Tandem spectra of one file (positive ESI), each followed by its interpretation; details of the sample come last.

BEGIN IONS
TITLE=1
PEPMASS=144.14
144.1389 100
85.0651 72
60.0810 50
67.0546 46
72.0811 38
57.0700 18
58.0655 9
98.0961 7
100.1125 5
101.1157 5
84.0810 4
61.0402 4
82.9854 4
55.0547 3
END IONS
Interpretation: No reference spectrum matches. No formula scored well. By mass alone: 85.0651 C5H9O+, 72.0811 C4H10N+, 60.0810 C3H10N+, 58.0655 C3H8N+, 57.0700 C4H9+. Retention 16.3 min.

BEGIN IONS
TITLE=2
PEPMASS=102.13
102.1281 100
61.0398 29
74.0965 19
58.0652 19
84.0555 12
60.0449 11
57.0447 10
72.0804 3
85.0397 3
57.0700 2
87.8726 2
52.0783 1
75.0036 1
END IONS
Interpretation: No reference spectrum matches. No formula scored well. Retention 16.4 min.

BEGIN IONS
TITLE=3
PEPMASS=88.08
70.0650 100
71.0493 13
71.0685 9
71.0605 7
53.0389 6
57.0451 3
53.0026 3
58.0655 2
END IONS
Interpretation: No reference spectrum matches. No formula scored well. Retention 16.3 min.

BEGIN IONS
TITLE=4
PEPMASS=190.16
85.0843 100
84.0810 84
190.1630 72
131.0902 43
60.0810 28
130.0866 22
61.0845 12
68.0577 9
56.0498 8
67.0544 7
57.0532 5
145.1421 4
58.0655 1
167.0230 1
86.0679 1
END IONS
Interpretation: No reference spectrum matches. No formula scored well. By mass alone: 84.0810 C5H10N+, 67.0544 C5H7+, 60.0810 C3H10N+, 56.0498 C3H6N+. Commonly read as 84.0810 (lysine or pipecolate immonium), though other structures fit. Retention 16.2 min.

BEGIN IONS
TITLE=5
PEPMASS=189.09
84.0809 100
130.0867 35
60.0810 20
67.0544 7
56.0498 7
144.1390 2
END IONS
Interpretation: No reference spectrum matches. No formula scored well. By mass alone: 84.0809 C5H10N+, 67.0544 C5H7+, 60.0810 C3H10N+, 56.0498 C3H6N+. Commonly read as 84.0809 (lysine or pipecolate immonium), though other structures fit. Retention 16.3 min.

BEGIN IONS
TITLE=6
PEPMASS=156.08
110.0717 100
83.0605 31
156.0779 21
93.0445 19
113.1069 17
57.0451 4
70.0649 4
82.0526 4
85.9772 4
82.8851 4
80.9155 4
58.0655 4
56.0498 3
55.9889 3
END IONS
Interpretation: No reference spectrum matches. No formula scored well. Retention 16.4 min.

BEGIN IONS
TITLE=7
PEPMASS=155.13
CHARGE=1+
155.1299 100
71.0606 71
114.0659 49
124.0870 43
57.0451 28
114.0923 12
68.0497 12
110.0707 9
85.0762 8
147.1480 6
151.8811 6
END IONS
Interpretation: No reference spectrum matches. No formula scored well. By mass alone: 124.0870 C6H10N3+, 110.0707 C5H8N3+, 71.0606 C3H7N2+, 68.0497 C4H6N+, 57.0451 C2H5N2+. Retention 16.3 min.

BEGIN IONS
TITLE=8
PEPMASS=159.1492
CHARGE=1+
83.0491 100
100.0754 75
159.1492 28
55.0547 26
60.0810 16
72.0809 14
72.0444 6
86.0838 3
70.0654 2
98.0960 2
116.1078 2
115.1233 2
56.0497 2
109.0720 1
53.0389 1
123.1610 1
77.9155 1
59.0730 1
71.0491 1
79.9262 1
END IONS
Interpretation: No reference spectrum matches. No formula scored well. By mass alone: 100.0754 C5H10NO+, 72.0809 C4H10N+, 72.0444 C3H6NO+, 60.0810 C3H10N+, 55.0547 C4H7+. Retention 16.3 min.

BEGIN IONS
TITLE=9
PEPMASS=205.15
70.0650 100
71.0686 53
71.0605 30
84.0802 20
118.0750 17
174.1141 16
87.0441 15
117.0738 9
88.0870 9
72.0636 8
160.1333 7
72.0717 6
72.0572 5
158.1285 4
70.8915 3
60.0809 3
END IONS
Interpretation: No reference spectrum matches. No formula scored well. By mass alone: 88.0870 C3H10N3+, 71.0605 C3H7N2+, 70.0650 C4H8N+. Commonly read as 70.0650 (proline immonium), though other structures fit. Retention 16.3 min.

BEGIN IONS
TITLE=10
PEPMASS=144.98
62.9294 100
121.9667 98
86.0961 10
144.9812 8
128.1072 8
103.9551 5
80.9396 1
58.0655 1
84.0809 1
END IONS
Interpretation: Reads as inorganic or metal-containing ion. This scan alone may not settle the call. (p = 0.78). Retention 16.4 min.

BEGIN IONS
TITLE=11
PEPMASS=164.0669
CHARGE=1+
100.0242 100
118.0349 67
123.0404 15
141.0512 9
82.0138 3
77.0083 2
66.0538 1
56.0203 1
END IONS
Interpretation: Probably not a sample metabolite as such: magnesium adduct ion, MgC6H10N3O+. (p = 0.56). Retention 16.4 min.

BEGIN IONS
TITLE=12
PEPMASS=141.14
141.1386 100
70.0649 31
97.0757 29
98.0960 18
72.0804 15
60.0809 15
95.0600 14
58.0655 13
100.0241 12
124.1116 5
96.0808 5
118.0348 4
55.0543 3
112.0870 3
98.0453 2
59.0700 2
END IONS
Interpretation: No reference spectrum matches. No formula scored well. By mass alone: 98.0960 C6H12N+, 97.0757 C5H9N2+, 72.0804 C4H10N+, 70.0649 C4H8N+, 60.0809 C3H10N+. Commonly read as 70.0649 (proline immonium), though other structures fit. Retention 16.3 min.

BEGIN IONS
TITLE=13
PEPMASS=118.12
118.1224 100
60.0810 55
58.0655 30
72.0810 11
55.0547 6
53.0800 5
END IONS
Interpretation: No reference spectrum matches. No formula scored well. By mass alone: 72.0810 C4H10N+, 60.0810 C3H10N+, 58.0655 C3H8N+. Retention 16.4 min.

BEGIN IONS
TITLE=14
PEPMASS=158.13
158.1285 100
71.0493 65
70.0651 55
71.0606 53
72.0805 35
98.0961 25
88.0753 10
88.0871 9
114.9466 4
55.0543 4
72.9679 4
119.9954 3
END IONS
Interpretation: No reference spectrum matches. No formula scored well. By mass alone: 98.0961 C6H12N+, 72.0805 C4H10N+, 71.0606 C3H7N2+, 71.0493 C4H7O+, 70.0651 C4H8N+. Commonly read as 70.0651 (proline immonium), though other structures fit. Retention 16.3 min.

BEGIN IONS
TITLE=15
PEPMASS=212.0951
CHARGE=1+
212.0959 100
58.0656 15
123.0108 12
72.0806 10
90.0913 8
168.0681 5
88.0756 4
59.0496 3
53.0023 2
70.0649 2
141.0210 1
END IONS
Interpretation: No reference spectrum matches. No formula scored well. By mass alone: 90.0913 C4H12NO+, 88.0756 C4H10NO+, 72.0806 C4H10N+, 59.0496 C3H7O+, 58.0656 C3H8N+. Retention 16.3 min.

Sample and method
Organism: Homo sapiens
MS platform: Q Exactive
Study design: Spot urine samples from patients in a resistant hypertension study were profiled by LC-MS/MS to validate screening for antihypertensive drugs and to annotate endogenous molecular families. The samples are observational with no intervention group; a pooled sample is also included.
Clinical group: resistant hypertension patients
Extract: chloroform/methanol/water (1:3:1)
Method: pHILIC, Q Exactive, positive mode MS/MS
Material: urine
Smoking: NonSmoker
Title: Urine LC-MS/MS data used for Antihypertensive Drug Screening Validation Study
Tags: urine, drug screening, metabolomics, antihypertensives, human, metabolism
